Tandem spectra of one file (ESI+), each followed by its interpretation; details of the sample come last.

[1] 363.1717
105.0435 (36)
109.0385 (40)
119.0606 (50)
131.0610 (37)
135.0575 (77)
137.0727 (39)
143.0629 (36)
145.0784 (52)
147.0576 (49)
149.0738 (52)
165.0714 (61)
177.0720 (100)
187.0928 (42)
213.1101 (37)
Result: Low-mass fragments fit 119.0606 C7H7N2+. No confident formula. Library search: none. Retention 125 s.

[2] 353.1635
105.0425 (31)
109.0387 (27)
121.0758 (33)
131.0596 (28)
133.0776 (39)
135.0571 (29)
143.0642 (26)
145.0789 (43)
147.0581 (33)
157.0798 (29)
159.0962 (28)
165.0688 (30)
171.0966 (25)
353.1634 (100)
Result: No confident formula. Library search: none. Retention 179 s.

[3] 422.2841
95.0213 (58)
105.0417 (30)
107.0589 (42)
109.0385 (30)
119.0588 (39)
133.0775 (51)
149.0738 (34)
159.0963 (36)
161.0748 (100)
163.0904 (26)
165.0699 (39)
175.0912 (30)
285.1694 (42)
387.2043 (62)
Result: No confident formula. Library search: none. Retention 242 s.

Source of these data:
Source: Sarcophyton glaucum
MS platform: maXis
Latitude and longitude as deposited: 7.21 N, 134.38 E
Extract: dichloromethane-methanol (1:1)
Strain: S. glaucum clade D
Material: soft coral crude extract
Setting: Neco Channel
Method: C18 reverse phase, ESI positive, maXis
Dataset: Sarcophyton coral samples from Palau
Repository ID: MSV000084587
